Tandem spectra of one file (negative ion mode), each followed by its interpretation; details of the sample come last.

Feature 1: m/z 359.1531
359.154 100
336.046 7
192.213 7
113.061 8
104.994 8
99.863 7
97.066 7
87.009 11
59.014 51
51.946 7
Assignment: Ranked ion formulas (unconfirmed): C20H24ClN2O2- (42% of fragment height). The spectrum may be mixed. Retention time: 242 s. CE 30.

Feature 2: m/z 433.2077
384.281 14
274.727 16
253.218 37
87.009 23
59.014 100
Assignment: Ion formula probably C20H33O10-. The spectrum may be mixed. Retention time: 242 s. CE 30.
Peak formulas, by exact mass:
59.014 C2H3O2-
87.009 C3H3O3-
253.218 C16H29O2-

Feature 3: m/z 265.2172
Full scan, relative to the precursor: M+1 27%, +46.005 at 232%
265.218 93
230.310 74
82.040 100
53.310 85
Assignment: Ion formula C17H29O2-; adduct and structure open. This scan alone may not settle the call. Some main peaks are unassigned, so the spectrum may be mixed. Retention time: 242 s. CE 30.

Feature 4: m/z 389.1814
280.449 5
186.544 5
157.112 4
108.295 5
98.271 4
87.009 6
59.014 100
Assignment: Ion formula C18H29O9-; adduct and structure open. The spectrum may be mixed. Retention time: 243 s. CE 30.
Peak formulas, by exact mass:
59.014 C2H3O2-
87.009 C3H3O3-

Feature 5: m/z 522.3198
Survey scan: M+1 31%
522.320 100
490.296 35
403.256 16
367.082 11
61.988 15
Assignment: Ion formula probably C25H49NO8P-. This scan alone may not settle the call. Retention time: 243 s. CE 30.

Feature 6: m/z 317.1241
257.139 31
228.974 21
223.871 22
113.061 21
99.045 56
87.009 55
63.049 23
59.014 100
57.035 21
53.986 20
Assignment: Ion formula C14H21O8-; adduct and structure open. This scan alone may not settle the call. The spectrum may be mixed. Retention time: 244 s. CE 30.
Peak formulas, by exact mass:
57.035 C3H5O-
59.014 C2H3O2-
87.009 C3H3O3-
99.045 C5H7O2-
113.061 C6H9O2-

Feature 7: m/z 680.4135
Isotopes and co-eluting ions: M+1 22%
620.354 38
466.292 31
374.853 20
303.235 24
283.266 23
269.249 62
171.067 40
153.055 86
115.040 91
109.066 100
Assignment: No confident match or formula. Retention time: 244 s. CE 30.

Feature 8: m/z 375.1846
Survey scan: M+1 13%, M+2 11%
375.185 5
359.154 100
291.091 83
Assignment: Ranked ion formulas (unconfirmed): C18H31O6S- (96% of fragment height). Retention time: 244 s. CE 30.

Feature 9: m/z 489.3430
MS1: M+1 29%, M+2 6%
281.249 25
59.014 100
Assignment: Ion formula probably C26H49O8-. This scan alone may not settle the call. Retention time: 244 s. CE 30.
Peak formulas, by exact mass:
59.014 C2H3O2-
281.249 C18H33O2-

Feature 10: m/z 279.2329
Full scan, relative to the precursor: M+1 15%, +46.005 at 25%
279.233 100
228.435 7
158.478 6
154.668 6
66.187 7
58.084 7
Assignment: Ion formula probably C18H31O2-. This scan alone may not settle the call. Retention time: 244 s. CE 30.

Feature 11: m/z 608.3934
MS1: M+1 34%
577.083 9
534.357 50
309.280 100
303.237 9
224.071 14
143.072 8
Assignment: Tentatively the lipid LPC 20:1 or its isomer PC O-20:1 (C28H56NO7P, [M+CH3COO]-). Retention time: 244 s. CE 30.
Peak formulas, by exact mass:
143.072 C7H11O3-
309.280 C20H37O2-
534.357 C27H53NO7P-

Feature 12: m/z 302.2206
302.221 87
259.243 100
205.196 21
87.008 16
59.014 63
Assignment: Ion formula C20H29O2-; adduct and structure open. The selected precursor is its M+1 isotope peak. Retention time: 245 s. CE 30.

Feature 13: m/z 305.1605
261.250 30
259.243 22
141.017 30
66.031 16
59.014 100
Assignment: Ion formula probably C14H25O7-. This scan alone may not settle the call. The spectrum may be mixed. Retention time: 245 s. CE 30.
Peak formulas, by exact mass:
59.014 C2H3O2-

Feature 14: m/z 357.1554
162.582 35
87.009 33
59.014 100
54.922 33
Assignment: Ion formula probably C17H25O8-. The spectrum may be mixed. Retention time: 245 s. CE 30.
Peak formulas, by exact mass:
59.014 C2H3O2-
87.009 C3H3O3-

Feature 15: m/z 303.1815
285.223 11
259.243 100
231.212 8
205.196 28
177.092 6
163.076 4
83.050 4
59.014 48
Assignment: Ion formula C15H27O6-; adduct and structure open. This scan alone may not settle the call. The spectrum may be mixed. Retention time: 245 s. CE 30.

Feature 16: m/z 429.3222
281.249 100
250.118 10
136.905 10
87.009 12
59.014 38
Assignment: Ion formula probably C24H45O6-. This scan alone may not settle the call. The spectrum may be mixed. Retention time: 246 s. CE 30.
Peak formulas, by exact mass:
59.014 C2H3O2-
87.009 C3H3O3-
281.249 C18H33O2-

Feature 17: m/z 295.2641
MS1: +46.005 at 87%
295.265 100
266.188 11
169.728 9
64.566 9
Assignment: Ion formula probably C19H35O2-. This scan alone may not settle the call. Retention time: 246 s. CE 30.

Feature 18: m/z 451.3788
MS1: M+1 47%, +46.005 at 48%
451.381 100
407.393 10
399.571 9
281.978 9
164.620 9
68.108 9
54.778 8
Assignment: Ion formula C28H51O4-; adduct and structure open. This scan alone may not settle the call. Retention time: 246 s. CE 30.

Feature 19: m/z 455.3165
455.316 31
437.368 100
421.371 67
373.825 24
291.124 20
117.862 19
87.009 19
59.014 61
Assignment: Unknown. The spectrum may be mixed. Retention time: 246 s. CE 30.

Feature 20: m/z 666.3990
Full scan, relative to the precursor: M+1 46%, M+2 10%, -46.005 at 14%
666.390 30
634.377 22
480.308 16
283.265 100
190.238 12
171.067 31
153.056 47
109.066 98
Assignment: No confident match or formula. Retention time: 246 s. CE 30.

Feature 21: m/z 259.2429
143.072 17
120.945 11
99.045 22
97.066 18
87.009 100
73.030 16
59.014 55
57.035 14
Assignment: Ion formula C19H31-; adduct and structure open. Possibly formed in the source. Some main peaks are unassigned, so the spectrum may be mixed. The spectrum may be mixed. Retention time: 247 s. CE 30.

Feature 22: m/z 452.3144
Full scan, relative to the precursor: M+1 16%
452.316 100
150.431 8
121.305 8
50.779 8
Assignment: Ion formula probably C22H47NO6P-. This scan alone may not settle the call. Retention time: 248 s. CE 30.

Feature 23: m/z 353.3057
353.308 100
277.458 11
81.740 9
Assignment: Ion formula probably C22H41O3-. This scan alone may not settle the call. The spectrum may be mixed. Retention time: 248 s. CE 30.

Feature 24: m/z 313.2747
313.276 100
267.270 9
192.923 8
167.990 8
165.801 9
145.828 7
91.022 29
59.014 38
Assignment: Ion formula probably C19H37O3-. The spectrum may be mixed. Retention time: 248 s. CE 30.

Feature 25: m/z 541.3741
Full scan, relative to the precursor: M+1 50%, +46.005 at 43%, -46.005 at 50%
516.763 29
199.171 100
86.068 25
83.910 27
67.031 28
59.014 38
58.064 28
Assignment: Ranked ion formulas (unconfirmed): C30H53O8- (38% of fragment height). Retention time: 248 s. CE 30.

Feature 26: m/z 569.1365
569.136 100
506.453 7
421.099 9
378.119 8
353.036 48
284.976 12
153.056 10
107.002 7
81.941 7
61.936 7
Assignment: Unassigned. The spectrum may be mixed. Retention time: 249 s. CE 30.

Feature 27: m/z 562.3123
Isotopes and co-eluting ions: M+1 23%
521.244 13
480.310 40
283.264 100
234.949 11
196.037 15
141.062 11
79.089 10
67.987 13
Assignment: Ranked ion formulas (unconfirmed): C29H44N3O8- (54% of fragment height). Retention time: 249 s. CE 30.

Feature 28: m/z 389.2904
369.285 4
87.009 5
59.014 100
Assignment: Ion formula C21H41O6-; adduct and structure open. This scan alone may not settle the call. The spectrum may be mixed. Retention time: 251 s. CE 30.
Peak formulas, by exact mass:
59.014 C2H3O2-
87.009 C3H3O3-

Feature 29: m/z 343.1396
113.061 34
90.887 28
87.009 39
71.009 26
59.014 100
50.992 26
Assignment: Ion formula probably C16H23O8-. The spectrum may be mixed. Retention time: 251 s. CE 30.
Peak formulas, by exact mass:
59.014 C2H3O2-
87.009 C3H3O3-
113.061 C6H9O2-

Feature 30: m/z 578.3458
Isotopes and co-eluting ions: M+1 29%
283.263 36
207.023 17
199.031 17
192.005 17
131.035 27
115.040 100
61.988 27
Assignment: No confident match or formula. Retention time: 251 s. CE 30.

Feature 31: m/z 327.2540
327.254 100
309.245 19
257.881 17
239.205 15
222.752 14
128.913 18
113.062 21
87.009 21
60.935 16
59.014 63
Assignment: Ion formula probably C19H35O4-. The spectrum may be mixed. Retention time: 252 s. CE 30.
Peak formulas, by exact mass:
59.014 C2H3O2-
87.009 C3H3O3-
113.062 C6H9O2-
327.254 precursor

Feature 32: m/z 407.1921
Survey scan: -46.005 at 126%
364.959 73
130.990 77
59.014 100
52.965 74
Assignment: Ion formula probably C18H31O10-. This scan alone may not settle the call. Some main peaks are unassigned, so the spectrum may be mixed. Retention time: 252 s. CE 30.

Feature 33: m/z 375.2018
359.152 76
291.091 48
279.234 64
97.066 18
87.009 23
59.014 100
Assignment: Ion formula probably C18H31O8-. This scan alone may not settle the call. Some main peaks are unassigned, so the spectrum may be mixed. The spectrum may be mixed. Retention time: 252 s. CE 30.

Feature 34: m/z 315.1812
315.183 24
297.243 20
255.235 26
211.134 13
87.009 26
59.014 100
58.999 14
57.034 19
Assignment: Ion formula probably C16H27O6-. The spectrum may be mixed. Retention time: 253 s. CE 30.
Peak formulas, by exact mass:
57.034 C3H5O-
59.014 C2H3O2-
87.009 C3H3O3-
211.134 C12H19O3-
315.183 precursor

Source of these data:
Sample origin: Caenorhabditis elegans
Mass spectrometer: Thermo Orbitrap ID-X Tribrid
Genotype: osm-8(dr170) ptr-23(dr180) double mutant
Method: negative mode lipidomics, C18
Medium: NGM plates with OP50, 51 mM NaCl
Material: whole worms (day 1 adults)
Time: day 1 adult
Run details: sample source: C.Elegans tissue
Data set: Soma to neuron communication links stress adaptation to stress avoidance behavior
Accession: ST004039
